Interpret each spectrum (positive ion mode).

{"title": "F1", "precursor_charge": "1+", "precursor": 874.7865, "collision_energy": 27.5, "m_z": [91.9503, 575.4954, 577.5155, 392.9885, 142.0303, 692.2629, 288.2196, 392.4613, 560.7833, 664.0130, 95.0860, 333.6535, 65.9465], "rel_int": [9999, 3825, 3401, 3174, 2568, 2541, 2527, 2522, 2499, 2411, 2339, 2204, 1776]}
Tentative composition C55H104NO6+. This scan alone may not settle the call. Much of the strong signal is not assigned to this ion. RT 1592 s.

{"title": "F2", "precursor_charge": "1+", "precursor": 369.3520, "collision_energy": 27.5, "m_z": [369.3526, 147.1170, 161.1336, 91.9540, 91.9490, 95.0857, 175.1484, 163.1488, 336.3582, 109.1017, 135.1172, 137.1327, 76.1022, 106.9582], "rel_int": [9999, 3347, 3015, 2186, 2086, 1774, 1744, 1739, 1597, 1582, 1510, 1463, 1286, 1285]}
Tentative composition C27H45+. Confidence 0.55. RT 1601 s.
Peak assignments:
  95.0857: C7H11+
  109.1017: C8H13+
  135.1172: C10H15+
  137.1327: C10H17+
  147.1170: C11H15+
  161.1336: C12H17+
  163.1488: C12H19+
  175.1484: C13H19+
  369.3526: C27H45+ (precursor)

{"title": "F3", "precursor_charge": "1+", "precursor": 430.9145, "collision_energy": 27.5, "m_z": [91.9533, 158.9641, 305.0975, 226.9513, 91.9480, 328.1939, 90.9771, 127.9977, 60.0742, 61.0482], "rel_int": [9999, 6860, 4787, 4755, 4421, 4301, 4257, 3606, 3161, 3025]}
Likely salt cluster ion: C6O6F9Na4+. This scan alone may not settle the call. Confidence 0.92. RT 1628 s.

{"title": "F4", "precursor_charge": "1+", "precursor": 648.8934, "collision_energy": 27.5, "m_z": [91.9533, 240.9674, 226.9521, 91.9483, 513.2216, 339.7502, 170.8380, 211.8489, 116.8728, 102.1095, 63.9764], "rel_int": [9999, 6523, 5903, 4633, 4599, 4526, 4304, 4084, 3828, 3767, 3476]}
Likely inorganic or metal-containing ion. Confidence 0.65. RT 1633 s.

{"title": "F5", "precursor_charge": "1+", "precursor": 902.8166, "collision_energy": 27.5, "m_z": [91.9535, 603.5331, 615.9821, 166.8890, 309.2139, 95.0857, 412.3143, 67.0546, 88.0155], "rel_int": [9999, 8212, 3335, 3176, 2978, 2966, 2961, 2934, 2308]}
Composition C57H108NO6+; not identified further. Class: Glycerolipids. Confidence 0.96. RT 1743 s.
Peak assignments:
  67.0546: C5H7+
  95.0857: C7H11+
  603.5331: C39H71O4+

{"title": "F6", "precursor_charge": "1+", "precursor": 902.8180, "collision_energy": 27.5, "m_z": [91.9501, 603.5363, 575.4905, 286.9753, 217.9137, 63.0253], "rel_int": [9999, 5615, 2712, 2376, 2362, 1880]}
Composition C57H108NO6+; not identified further. Much of the strong signal is not assigned to this ion. RT 1777 s.

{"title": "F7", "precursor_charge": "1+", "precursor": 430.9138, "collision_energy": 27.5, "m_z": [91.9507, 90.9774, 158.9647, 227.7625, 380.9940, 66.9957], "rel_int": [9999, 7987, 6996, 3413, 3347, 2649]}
Likely salt cluster ion: C6O6F9Na4+. Confidence 0.94. RT 1803 s.

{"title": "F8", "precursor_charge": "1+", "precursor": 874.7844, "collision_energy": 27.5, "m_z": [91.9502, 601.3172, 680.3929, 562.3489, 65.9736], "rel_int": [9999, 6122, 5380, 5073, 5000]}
Tentative composition C55H104NO6+. This scan alone may not settle the call. Much of the strong signal is not assigned to this ion. RT 1956 s.

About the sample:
Organism or sample type: Mus musculus
Mass spectrometer: Thermo Q Exactive Orbitrap
Study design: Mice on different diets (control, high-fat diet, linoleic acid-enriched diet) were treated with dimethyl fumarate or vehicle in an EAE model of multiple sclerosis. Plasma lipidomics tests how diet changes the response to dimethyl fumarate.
Medium: control diet
Material: blood plasma
Treatment: dimethyl fumarate
Run details: chromatography: Reversed phase; Thermo Acclaim C30 (150 x 2.1mm,3um); diet: ctrl
Project: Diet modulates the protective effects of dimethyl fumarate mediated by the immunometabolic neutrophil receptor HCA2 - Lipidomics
